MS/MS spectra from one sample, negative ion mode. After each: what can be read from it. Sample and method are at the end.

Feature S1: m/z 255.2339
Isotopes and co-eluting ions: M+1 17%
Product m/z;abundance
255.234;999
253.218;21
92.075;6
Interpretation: Likely formula C16H32O2 ([M-H]-, ion C16H31O2-). Elutes at 6.4 min. Energy setting: 24.

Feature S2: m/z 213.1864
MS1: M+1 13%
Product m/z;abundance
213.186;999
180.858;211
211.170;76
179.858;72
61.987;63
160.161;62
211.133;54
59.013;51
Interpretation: Tentative composition C13H25O2-. This scan alone may not settle the call. Elutes at 6.2 min. Energy setting: 24.

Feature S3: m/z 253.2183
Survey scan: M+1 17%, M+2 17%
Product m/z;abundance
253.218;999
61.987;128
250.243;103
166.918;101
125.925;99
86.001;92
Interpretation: Tentative composition C16H29O2-. Elutes at 6.5 min. Energy setting: 24.

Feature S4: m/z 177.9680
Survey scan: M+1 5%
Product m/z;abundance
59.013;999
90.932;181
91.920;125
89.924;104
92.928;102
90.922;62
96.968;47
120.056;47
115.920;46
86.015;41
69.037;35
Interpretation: Likely inorganic or metal-containing ion. (p = 0.80). Elutes at 6.2 min. Energy setting: 24.

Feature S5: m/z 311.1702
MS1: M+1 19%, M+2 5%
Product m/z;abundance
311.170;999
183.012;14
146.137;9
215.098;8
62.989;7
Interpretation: Tentative composition C17H27O3S-. This scan alone may not settle the call. Elutes at 6.3 min. Energy setting: 24.

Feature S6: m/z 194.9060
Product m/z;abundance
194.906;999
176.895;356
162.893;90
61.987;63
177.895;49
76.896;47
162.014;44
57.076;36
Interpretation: Likely inorganic or metal-containing ion. (p = 0.80). Elutes at 6.6 min. Energy setting: 24.

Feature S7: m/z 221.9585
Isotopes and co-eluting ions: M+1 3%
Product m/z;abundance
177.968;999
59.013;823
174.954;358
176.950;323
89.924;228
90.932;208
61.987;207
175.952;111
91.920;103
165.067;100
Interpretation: Likely inorganic or metal-containing ion. (p = 0.80). Elutes at 6.4 min. Energy setting: 24.

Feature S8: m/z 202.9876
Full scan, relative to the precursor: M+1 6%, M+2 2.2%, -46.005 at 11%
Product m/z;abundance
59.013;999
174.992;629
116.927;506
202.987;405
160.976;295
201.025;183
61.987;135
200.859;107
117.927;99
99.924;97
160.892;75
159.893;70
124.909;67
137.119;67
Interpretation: Mass differences fit CO to 174.992, C2H2O to 160.976. Elutes at 6.3 min. Energy setting: 24.

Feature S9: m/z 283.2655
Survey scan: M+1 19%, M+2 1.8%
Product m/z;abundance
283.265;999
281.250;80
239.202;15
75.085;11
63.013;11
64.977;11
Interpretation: Likely formula C18H36O2 ([M-H]-, ion C18H35O2-). Elutes at 6.2 min. Energy setting: 24.

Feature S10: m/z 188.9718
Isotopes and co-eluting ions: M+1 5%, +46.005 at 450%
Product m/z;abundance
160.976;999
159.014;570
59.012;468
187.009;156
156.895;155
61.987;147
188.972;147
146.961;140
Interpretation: Mass differences fit CO to 160.976, C2H2O to 146.961. Elutes at 6.3 min. Energy setting: 24.

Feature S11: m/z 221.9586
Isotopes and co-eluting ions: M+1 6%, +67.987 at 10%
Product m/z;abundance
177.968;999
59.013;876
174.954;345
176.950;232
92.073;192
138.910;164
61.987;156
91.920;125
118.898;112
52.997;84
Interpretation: Likely inorganic or metal-containing ion. (p = 0.80). Elutes at 6.8 min. Energy setting: 24.

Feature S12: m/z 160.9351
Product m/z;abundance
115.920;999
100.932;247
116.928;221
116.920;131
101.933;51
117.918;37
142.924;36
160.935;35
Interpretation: Likely inorganic or metal-containing ion. (p = 0.80) The spectrum may be mixed. Elutes at 6.7 min. Energy setting: 24.

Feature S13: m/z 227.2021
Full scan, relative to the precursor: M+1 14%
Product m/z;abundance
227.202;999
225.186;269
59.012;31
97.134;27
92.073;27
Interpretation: Ion formula C14H27O2-; adduct and structure open. This scan alone may not settle the call. Elutes at 6.7 min. Energy setting: 24.

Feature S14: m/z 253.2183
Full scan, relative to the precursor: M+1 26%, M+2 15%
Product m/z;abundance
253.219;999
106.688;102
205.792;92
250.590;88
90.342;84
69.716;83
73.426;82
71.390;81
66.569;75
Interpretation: Tentative composition C16H29O2-. This scan alone may not settle the call. Elutes at 6.8 min. Energy setting: 24.

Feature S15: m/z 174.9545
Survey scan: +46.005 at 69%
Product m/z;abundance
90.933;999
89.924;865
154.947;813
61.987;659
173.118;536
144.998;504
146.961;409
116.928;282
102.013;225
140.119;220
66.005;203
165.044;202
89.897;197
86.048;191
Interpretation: Likely inorganic or metal-containing ion. (p = 0.80). Elutes at 6.5 min. Energy setting: 24.

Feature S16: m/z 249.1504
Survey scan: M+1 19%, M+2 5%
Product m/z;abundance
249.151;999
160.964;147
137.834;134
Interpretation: Tentative composition C15H21O3-. This scan alone may not settle the call. Elutes at 6.7 min. Energy setting: 24.

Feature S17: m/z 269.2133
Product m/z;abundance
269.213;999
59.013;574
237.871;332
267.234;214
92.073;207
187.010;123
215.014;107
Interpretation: Tentative composition C16H29O3-. This scan alone may not settle the call. The spectrum may be mixed. Elutes at 6.7 min. Energy setting: 24.

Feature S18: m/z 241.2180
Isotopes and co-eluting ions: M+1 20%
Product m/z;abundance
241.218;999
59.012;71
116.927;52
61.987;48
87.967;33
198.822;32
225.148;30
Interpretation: Tentative composition C15H29O2-. This scan alone may not settle the call. Elutes at 6.7 min. Energy setting: 24.

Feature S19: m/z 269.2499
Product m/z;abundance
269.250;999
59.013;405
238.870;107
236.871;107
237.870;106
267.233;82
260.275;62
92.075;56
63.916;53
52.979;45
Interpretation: Likely formula C17H34O2 ([M-H]-, ion C17H33O2-). The spectrum may be mixed. Elutes at 6.6 min. Energy setting: 24.

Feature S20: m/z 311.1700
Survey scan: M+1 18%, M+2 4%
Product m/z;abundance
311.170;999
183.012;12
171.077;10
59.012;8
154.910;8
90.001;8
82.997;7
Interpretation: Tentative composition C17H27O3S-. Elutes at 6.7 min. Energy setting: 24.

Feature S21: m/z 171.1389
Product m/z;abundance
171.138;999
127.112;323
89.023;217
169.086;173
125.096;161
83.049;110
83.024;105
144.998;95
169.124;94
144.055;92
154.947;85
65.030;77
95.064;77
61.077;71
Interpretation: Mass differences fit C2H6O to 125.096. The spectrum may be mixed. Elutes at 6.4 min. Energy setting: 24.

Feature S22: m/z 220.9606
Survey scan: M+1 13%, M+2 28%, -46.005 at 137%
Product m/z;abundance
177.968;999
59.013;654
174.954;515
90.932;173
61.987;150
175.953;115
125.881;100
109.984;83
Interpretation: Likely inorganic or metal-containing ion. (p = 0.80). Elutes at 6.2 min. Energy setting: 24.

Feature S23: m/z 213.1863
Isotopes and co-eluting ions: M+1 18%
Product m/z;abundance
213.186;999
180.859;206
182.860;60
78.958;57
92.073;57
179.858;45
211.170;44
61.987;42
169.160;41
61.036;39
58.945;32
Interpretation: Tentative composition C13H25O2-. This scan alone may not settle the call. Elutes at 6.7 min. Energy setting: 24.

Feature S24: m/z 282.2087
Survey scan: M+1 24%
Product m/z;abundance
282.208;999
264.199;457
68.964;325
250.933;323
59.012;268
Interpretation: Tentative composition C16H28NO3-. Elutes at 6.2 min. Energy setting: 24.

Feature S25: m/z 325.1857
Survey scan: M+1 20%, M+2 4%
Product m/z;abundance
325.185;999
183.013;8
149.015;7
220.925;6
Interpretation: Tentative composition C18H29O3S-. This scan alone may not settle the call. Elutes at 6.4 min. Energy setting: 24.

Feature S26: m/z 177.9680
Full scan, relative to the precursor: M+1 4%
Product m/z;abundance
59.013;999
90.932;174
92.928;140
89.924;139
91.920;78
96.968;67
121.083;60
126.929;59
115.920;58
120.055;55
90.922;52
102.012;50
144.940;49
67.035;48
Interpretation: Likely inorganic or metal-containing ion. (p = 0.80). Elutes at 6.8 min. Energy setting: 24.

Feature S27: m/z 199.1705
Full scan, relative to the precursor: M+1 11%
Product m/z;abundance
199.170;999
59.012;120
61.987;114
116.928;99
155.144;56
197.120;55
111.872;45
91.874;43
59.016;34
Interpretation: Tentative composition C12H23O2-. This scan alone may not settle the call. Elutes at 6.4 min. Energy setting: 24.

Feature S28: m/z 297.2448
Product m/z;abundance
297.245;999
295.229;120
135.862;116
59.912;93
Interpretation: Ion formula C18H33O3-; adduct and structure open. The spectrum may be mixed. Elutes at 6.3 min. Energy setting: 24.

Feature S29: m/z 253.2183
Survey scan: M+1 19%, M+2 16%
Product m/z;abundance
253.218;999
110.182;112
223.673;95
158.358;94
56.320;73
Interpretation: Tentative composition C16H29O2-. This scan alone may not settle the call. Elutes at 6.4 min. Energy setting: 24.

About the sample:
Species: Homo sapiens
Mass spectrometer: Thermo Q Exactive Orbitrap
Study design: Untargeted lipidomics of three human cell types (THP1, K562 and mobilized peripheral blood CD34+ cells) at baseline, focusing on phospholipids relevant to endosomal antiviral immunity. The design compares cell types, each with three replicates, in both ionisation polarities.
Material: cultured cells
Genotype: IFITM3 overexpression
Strain: THP1
Sample metadata: group: THP1 Oe-IFITM3; chromatography: Reversed phase; ACQUITY UPLC HSS T3 (150 x 2.1mm,1.8um)
Study: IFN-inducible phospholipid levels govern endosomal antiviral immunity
